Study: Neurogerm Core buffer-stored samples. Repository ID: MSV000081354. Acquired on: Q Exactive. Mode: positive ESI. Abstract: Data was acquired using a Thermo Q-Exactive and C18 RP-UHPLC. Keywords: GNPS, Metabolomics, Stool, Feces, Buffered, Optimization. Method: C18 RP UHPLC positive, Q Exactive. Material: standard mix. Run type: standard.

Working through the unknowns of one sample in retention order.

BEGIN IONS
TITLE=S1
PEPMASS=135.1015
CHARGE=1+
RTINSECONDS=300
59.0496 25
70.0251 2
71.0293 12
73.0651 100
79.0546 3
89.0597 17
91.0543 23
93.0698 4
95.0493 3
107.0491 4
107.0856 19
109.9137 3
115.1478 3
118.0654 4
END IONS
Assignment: Ion formula probably C6H15O3+. The call may need more than this one scan.
Candidates for C6H14O3 [M+H]+, with the chance of each: 2-(2-Ethoxyethoxy)ethanol, CCOCCOCCO 0.25 | Diglyme, COCCOCCOC 0.04 | not listed 0.71
Peak assignments: 59.0496: C3H7O+ (loss of C3H8O2) | 73.0651: C4H9O+ (loss of C2H6O2) | 89.0597: C4H9O2+ (loss of C2H6O)

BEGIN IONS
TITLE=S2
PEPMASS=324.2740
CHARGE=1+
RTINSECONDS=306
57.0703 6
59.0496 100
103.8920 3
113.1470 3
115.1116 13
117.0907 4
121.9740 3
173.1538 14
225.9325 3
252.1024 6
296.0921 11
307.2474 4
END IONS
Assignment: Ion C16H38NO5+, likely [M+NH4]+ of C16H34O5; structure open. Likely class: Organooxygen compounds.
Candidates for C16H34O5 [M+NH4]+, with the chance of each: CCCCOCC(C)OCC(C)OCC(C)OCC(C)O 0.30 | 3-[3-[3-(3-butoxypropoxy)propoxy]propoxy]propan-1-ol, CCCCOCCCOCCCOCCCOCCCO 0.21 | 2-[2-[2-(2-butoxypropoxy)propoxy]propoxy]propan-1-ol, CCCCOC(C)COC(C)COC(C)COC(C)CO 0.07 | not listed 0.42
Peak assignments: 57.0703: C4H9+ | 59.0496: C3H7O+ | 115.1116: C7H15O+ | 117.0907: C6H13O2+ | 173.1538: C10H21O2+ | 307.2474: C16H35O5+ (loss of NH3)

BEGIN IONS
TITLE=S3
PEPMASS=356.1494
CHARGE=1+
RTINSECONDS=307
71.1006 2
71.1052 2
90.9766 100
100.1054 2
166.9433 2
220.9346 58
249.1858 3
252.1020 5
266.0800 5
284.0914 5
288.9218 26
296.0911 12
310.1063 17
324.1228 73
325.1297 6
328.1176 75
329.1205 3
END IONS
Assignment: Ion formula probably C20H22NO5+. Much of the strong signal is not assigned to this ion.

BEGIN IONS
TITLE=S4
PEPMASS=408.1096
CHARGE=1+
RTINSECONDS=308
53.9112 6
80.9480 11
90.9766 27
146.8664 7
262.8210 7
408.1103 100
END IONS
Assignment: The ion is C18H19N5NaO3S+. Another ion of the same compound would help confirm this.

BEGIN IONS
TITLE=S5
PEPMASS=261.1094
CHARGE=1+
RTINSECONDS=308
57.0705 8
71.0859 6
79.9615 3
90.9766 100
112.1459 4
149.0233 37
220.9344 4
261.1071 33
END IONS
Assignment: Likely inorganic or metal-containing ion.

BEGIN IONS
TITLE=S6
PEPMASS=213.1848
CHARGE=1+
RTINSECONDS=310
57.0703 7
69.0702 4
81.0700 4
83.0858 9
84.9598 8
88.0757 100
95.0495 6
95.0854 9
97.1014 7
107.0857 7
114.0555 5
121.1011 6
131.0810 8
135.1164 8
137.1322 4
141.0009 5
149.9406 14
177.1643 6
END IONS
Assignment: Ion C13H25O2+, likely [M+H]+ of C13H24O2; structure open.

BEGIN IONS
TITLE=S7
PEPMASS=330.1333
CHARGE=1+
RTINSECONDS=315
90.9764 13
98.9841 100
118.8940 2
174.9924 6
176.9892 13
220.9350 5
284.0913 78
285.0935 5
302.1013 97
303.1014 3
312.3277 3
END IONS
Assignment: Ion C18H20NO5+, likely [M+H]+ of C18H19NO5; structure open.
Peak assignments: 284.0913: C16H14NO4+ (loss of C2H6O) | 302.1013: C16H16NO5+ (loss of C2H4)

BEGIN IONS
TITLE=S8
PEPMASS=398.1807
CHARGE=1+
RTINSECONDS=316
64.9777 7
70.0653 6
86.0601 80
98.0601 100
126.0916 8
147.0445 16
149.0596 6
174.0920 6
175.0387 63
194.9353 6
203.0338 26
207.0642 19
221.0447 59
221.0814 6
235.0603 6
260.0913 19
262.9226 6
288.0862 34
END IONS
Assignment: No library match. Ranked ion formulas (unconfirmed): C19H28NO8+, score 0.52. Assuming C19H28NO8+: main product ions: 235.0603 C12H11O5+, 221.0814 C12H13O4+, 221.0447 C11H9O5+, 207.0642 C11H11O4+, 203.0338 C11H7O4+, 175.0387 C10H7O3+, 174.0920 C11H12NO+, 149.0596 C9H9O2+, 147.0445 C9H7O2+.

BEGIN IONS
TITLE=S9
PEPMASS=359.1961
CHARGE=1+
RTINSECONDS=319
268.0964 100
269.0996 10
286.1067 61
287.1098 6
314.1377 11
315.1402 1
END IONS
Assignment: Ion formula probably C20H27N2O4+. Much of the strong signal is not assigned to this ion.

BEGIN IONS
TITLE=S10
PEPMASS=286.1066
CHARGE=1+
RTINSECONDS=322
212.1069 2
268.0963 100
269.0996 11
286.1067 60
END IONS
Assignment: [M+H]+ of C16H15NO4, probably Coumarin 343, O=C(O)c1cc2cc3c4c(c2oc1=O)CCCN4CCC3.
Candidates for C16H15NO4 [M+H]+, with the chance of each: Coumarin 343, O=C(O)c1cc2cc3c4c(c2oc1=O)CCCN4CCC3 0.82 | not listed 0.18
Peak assignments: 268.0963: C16H14NO3+ (loss of H2O) | 286.1067: C16H16NO4+ (precursor)

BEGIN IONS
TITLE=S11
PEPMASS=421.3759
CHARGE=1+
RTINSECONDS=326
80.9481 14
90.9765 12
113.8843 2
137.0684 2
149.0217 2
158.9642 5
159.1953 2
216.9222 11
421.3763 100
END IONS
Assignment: The ion is C24H50N2NaO2+. Another ion of the same compound would help confirm this.

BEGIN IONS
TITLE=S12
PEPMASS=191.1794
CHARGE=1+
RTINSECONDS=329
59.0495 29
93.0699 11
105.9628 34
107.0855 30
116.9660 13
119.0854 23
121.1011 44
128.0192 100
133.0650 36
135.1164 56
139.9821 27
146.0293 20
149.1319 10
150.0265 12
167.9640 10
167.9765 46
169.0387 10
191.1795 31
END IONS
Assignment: Ion formula probably C14H23+. Much of the strong signal is not assigned to this ion.

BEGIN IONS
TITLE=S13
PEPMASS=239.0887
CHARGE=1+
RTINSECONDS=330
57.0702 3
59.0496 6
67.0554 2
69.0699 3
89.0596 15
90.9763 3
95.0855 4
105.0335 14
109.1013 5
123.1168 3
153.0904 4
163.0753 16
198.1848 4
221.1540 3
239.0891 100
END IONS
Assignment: [M+Na]+ of C10H16O5, probably Lactone G (AA-DEG), O=C1CCCCC(=O)OCCOCCO1. Another ion of the same compound would help confirm this.
Peak assignments: 57.0702: C4H9+ | 59.0496: C3H7O+ | 67.0554: C5H7+ | 69.0699: C5H9+ | 89.0596: C4H9O2+ | 95.0855: C7H11+ | 105.0335: C7H5O+ | 109.1013: C8H13+ | 153.0904: C9H13O2+ (loss of CH3NaO3) | 163.0753: C10H11O2+ (loss of H5NaO3) | 239.0891: C10H16NaO5+ (precursor)

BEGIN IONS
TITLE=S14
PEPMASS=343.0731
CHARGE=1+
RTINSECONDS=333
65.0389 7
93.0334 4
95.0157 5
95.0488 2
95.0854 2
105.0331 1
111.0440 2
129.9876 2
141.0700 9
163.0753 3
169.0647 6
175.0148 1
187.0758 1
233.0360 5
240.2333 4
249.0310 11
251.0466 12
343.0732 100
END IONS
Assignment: Ion formula probably C18H16O5P+.
Peak assignments: 65.0389: C5H5+ | 93.0334: C6H5O+ | 95.0488: C6H7O+ | 105.0331: C7H5O+ | 111.0440: C6H7O2+ | 141.0700: C11H9+ | 163.0753: C10H11O2+ | 169.0647: C12H9O+ | 175.0148: C6H8O4P+ | 187.0758: C12H11O2+ | 233.0360: C12H10O3P+ | 249.0310: C12H10O4P+ (loss of C6H6O) | 251.0466: C12H12O4P+ (loss of C6H4O) | 343.0732: C18H16O5P+ (precursor)

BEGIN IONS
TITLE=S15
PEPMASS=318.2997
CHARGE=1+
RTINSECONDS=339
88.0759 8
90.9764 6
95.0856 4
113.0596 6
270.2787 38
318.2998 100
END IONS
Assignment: Ion C18H40NO3+, likely [M+H]+ of C18H39NO3; structure open.
Peak assignments: 88.0759: C4H10NO+ | 95.0856: C7H11+ | 113.0596: C6H9O2+ | 270.2787: C17H36NO+ (loss of CH4O2) | 318.2998: C18H40NO3+ (precursor)

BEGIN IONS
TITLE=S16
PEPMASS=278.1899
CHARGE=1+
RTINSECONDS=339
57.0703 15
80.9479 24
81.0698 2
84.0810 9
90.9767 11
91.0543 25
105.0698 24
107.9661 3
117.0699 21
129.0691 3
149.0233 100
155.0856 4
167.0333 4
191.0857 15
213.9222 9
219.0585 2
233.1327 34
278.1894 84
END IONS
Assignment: The ion is C20H24N+.

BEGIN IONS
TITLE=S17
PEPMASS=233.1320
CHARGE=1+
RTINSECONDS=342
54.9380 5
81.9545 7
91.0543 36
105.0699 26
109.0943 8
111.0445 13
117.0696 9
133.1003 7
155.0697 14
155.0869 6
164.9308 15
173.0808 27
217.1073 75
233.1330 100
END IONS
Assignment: Ion formula probably C18H17+.

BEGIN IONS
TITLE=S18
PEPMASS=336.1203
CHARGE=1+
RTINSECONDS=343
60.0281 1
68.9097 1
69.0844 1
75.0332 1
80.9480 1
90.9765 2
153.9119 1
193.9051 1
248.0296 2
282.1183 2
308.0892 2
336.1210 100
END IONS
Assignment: Ion formula probably C18H19NNaO4+.

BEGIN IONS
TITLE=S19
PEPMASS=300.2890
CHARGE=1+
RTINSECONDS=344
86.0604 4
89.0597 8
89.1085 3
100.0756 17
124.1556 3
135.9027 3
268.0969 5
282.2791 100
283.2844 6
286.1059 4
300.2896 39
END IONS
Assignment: A weak lead: SPB 18:1;O2, C18H37NO2, [M+H]+.
Peak assignments: 86.0604: C4H8NO+ | 100.0756: C5H10NO+ | 282.2791: C18H36NO+ (loss of H2O) | 300.2896: C18H38NO2+ (precursor)

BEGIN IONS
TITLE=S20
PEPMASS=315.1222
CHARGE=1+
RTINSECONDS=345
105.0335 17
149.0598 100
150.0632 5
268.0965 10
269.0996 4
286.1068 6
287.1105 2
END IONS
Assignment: [M+H]+ of C18H18O5, probably Diethylene glycol dibenzoate, O=C(OCCOCCOC(=O)c1ccccc1)c1ccccc1.
Candidates for C18H18O5 [M+H]+, with the chance of each: Diethylene glycol dibenzoate, O=C(OCCOCCOC(=O)c1ccccc1)c1ccccc1 0.83 | not listed 0.17
Peak assignments: 105.0335: C7H5O+ benzoyl | 149.0598: C9H9O2+ (*CCOC(=O)c1ccccc1)

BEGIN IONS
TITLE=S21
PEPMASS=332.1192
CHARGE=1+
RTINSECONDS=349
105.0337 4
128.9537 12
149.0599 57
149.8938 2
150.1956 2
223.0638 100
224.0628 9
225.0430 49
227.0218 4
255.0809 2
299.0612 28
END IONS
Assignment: Likely siloxane background ion.

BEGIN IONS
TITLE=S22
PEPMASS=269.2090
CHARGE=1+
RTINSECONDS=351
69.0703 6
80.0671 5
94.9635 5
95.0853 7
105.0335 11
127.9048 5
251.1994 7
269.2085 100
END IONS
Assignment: The ion is C14H30NaO3+. Another ion of the same compound would help confirm this.

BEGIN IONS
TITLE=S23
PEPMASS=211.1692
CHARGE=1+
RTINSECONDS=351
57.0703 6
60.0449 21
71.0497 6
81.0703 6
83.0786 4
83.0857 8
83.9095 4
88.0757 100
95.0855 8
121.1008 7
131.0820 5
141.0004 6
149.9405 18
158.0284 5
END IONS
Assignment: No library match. No confident formula. Small ions: 121.1008 C9H13+, 95.0855 C7H11+, 83.0857 C6H11+, 81.0703 C6H9+, 71.0497 C4H7O+, 57.0703 C4H9+.

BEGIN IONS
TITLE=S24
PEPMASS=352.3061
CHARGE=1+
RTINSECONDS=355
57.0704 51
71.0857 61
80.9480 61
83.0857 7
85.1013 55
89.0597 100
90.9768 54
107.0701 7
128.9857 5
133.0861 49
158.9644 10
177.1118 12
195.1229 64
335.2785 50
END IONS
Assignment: [M+NH4]+ of C18H38O5; a weak lead is 2-[2-[2-(2-decoxyethoxy)ethoxy]ethoxy]ethanol, CCCCCCCCCCOCCOCCOCCOCCO or something close to it. Likely class: Organooxygen compounds.
Candidates for C18H38O5 [M+NH4]+, with the chance of each: 2-[2-[2-(2-decoxyethoxy)ethoxy]ethoxy]ethanol, CCCCCCCCCCOCCOCCOCCOCCO 0.62 | 2-[2-[2-[2-(8-methylnonoxy)ethoxy]ethoxy]ethoxy]ethanol, CC(C)CCCCCCCOCCOCCOCCOCCO 0.07 | not listed 0.31
Peak assignments: 57.0704: C4H9+ | 71.0857: C5H11+ | 83.0857: C6H11+ | 85.1013: C6H13+ | 107.0701: C4H11O3+ | 195.1229: C8H19O5+ | 335.2785: C18H39O5+ (loss of NH3)

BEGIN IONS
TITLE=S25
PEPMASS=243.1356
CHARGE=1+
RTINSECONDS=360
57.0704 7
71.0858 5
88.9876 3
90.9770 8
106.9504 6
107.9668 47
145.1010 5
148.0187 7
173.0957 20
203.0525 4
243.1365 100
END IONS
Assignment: The ion is C14H20NaO2+. Another ion of the same compound would help confirm this.
